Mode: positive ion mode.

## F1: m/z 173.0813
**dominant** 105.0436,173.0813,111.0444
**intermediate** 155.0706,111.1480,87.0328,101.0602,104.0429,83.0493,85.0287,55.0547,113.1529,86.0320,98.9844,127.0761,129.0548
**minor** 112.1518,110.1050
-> Ion formula probably C8H13O4+. May be an in-source fragment. The spectrum may be mixed. RT = 464 s Energy setting: 40.

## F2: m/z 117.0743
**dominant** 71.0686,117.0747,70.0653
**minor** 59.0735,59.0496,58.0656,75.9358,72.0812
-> Ion formula C5H10NO2+; adduct and structure open. What was isolated is the M+1 isotope of that ion. RT = 464 s Energy setting: 40.

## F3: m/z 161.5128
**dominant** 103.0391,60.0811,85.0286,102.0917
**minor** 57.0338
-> Not annotated. The spectrum may be mixed. RT = 464 s Energy setting: 40.

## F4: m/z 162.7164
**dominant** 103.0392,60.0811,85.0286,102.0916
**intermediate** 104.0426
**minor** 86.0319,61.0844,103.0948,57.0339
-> Unknown. The spectrum may be mixed. RT = 464 s Energy setting: 40.

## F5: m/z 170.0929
**dominant** 103.0392,170.0929 [C7H12N3O2+ precursor],96.0685,109.0763 [C6H9N2+ (CH3NO2 lost)],85.0287 [C4H5O2+ (C3H7N3 lost)],111.1481
**intermediate** 126.1029 [C6H12N3+ (CO2 lost)],97.0763 [C5H9N2+ (C2H3NO2 lost)],125.0710 [C6H9N2O+ (CH3NO lost)]
**minor** 95.0606 [C5H7N2+ (C2H5NO2 lost)],57.0338 [C3H5O+ (C4H7N3O lost)],153.0659,83.0605,110.1418,125.1076
-> [M+H]+ of C7H11N3O2; best candidate, uncertain: 3-methylhistidine, Cn1cncc1CC(N)C(=O)O. RT = 465 s Energy setting: 40.
Structure candidates for C7H11N3O2 [M+H]+, most likely first: 3-methylhistidine, Cn1cncc1CC(N)C(=O)O, p=0.50 | not listed, p=0.50

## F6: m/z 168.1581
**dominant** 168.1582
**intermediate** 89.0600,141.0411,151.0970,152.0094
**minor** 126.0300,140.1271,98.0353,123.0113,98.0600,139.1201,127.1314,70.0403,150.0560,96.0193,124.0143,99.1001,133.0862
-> Ion formula C10H19N2+; adduct and structure open. What was isolated is the M+1 isotope of that ion. The spectrum may be mixed. RT = 465 s Energy setting: 40.

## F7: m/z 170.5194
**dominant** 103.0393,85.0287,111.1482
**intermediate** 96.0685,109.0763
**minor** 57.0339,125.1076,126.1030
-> No confident match or formula. The spectrum may be mixed. RT = 465 s Energy setting: 40.

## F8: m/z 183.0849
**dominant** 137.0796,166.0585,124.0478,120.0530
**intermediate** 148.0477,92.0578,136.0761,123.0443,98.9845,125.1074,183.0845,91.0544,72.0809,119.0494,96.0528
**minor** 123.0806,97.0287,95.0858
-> Ion formula C9H12NO3+; adduct and structure open. What was isolated is the M+1 isotope of that ion. RT = 466 s Energy setting: 40.

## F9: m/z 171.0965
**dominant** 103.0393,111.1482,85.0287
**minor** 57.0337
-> Ion formula probably C7H12N3O2+. What was isolated is the M+1 isotope of that ion. The spectrum may be mixed. RT = 466 s Energy setting: 40.

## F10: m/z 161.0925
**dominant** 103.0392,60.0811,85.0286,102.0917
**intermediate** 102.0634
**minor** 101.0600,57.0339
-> Fragments with one fitting formula: 103.0392 C4H7O3+, 102.0917 C5H12NO+, 85.0286 C4H5O2+, 60.0811 C3H10N+. The spectrum may be mixed. RT = 466 s Energy setting: 40.

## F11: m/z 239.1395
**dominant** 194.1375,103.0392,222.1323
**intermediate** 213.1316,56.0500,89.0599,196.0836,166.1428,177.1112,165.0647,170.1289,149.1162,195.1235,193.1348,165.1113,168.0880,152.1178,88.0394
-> Ion formula probably C12H19N2O3+. This ion alone may not settle the call. Some main peaks are unassigned, so the spectrum may be mixed. RT = 466 s Energy setting: 40.

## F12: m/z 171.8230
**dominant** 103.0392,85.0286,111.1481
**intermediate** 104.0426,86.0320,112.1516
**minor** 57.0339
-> Not annotated. The spectrum may be mixed. RT = 467 s Energy setting: 40.

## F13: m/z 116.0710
**dominant** 70.0654 [C4H8N+ (CH2O2 lost)]
**intermediate** 116.0709 [C5H10NO2+ precursor]
**minor** 92.7539,91.2735
-> Ion formula C5H10NO2+; adduct and structure open. Class: Carboxylic acids and derivatives. A better scan would help confirm this. RT = 467 s Energy setting: 40.
Structure candidates for C5H9NO2 [M+H]+, most likely first: Proline, O=C(O)C1CCCN1, p=0.32 | not listed, p=0.68

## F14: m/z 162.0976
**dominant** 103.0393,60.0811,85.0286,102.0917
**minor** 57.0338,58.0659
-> Unknown. The spectrum may be mixed. RT = 467 s Energy setting: 40.

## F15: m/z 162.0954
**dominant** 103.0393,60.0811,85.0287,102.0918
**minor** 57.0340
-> Ion formula probably C6H13N2O3+. What was isolated is the M+1 isotope of that ion. The spectrum may be mixed. RT = 468 s Energy setting: 40.

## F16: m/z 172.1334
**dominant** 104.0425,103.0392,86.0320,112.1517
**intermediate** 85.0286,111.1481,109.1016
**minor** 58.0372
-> Ion formula probably C9H18NO2+. The spectrum may be mixed. RT = 468 s Energy setting: 40.

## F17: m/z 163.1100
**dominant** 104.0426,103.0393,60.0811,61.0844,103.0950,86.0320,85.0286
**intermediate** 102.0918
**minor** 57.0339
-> Fragments with one fitting formula: 103.0393 C4H7O3+, 102.0918 C5H12NO+, 60.0811 C3H10N+. The spectrum may be mixed. RT = 468 s Energy setting: 40.

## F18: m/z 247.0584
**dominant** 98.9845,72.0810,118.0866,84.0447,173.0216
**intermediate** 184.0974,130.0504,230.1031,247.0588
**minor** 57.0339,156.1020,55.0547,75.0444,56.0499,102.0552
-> [M+H]+ of C6H15O8P; best candidate, uncertain: glycero-3-phospho-(1'-glycerol), O=P(O)(OCC(O)CO)OCC(O)CO. Some main peaks are unassigned, so the spectrum may be mixed. The spectrum may be mixed. RT = 468 s Energy setting: 40.

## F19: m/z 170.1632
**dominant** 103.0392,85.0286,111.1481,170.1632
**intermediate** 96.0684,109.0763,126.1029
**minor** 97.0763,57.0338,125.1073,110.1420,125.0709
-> Unassigned. The spectrum may be mixed. RT = 469 s Energy setting: 40.

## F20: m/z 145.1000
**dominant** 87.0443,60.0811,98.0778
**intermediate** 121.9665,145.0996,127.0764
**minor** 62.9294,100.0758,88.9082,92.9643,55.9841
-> No confident match or formula. The spectrum may be mixed. RT = 469 s Energy setting: 40.

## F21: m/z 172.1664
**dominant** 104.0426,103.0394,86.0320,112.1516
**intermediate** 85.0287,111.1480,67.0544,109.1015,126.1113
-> Unknown. The spectrum may be mixed. RT = 470 s Energy setting: 40.

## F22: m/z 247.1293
**dominant** 98.9844,72.0810 [C4H10N+ (C6H9NO5 lost)],84.0446 [C4H6NO+ (C6H13NO4 lost)],118.0865 [C5H12NO2+ (C5H7NO3 lost)],173.0215
**intermediate** 247.1292 [C10H19N2O5+ precursor],184.0972 [C9H14NO3+ (CH5NO2 lost)],230.1033 [C10H16NO5+ (NH3 lost)],130.0503 [C5H8NO3+ (C5H11NO2 lost)]
**minor** 156.1026,75.0444
-> Ion C10H19N2O5+, likely [M+H]+ of C10H18N2O5; structure open. Class: Carboxylic acids and derivatives. RT = 470 s Energy setting: 40.
Structure candidates for C10H18N2O5 [M+H]+, most likely first: gamma-glutamylvaline, CC(C)C(NC(=O)CCC(N)C(=O)O)C(=O)O, p=0.32 | 2-amino-5-[[(1S)-1-carboxybutyl]amino]-5-oxopentanoic acid, CCCC(NC(=O)CCC(N)C(=O)O)C(=O)O, p=0.09 | not listed, p=0.59

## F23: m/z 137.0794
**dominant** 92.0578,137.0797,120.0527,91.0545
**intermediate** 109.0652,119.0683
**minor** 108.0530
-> Ion formula C8H10NO+; adduct and structure open. What was isolated is the M+1 isotope of that ion. RT = 470 s Energy setting: 40.

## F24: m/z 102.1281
**dominant** 102.1279 [C6H16N+ precursor],59.0732,58.0654 [C3H8N+ (C3H8 lost)]
**intermediate** 74.0602,60.0811 [C3H10N+ (C3H6 lost)],74.0965 [C4H12N+ (C2H4 lost)]
**minor** 93.9100
-> Ion C6H16N+, likely [M+H]+ of C6H15N; structure open. Class: Organonitrogen compounds. The spectrum may be mixed. RT = 471 s Energy setting: 40.
Structure candidates, most likely first: trimethyl(propyl)azanium, CCC[N+](C)(C)C as [M]+, p=0.08 | Triethylamine, CCN(CC)CC as [M+H]+, p=0.03 | not listed, p=0.89

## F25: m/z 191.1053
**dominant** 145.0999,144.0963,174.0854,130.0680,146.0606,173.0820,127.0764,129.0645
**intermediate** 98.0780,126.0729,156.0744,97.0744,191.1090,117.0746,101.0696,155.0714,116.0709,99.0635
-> Precursor loses CH2O2 to 145.0999. RT = 471 s Energy setting: 40.

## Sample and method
Instrument: Thermo Q Exactive HF-X Orbitrap
Run type: pooled QC
Method: positive ion data-dependent MS/MS
Sample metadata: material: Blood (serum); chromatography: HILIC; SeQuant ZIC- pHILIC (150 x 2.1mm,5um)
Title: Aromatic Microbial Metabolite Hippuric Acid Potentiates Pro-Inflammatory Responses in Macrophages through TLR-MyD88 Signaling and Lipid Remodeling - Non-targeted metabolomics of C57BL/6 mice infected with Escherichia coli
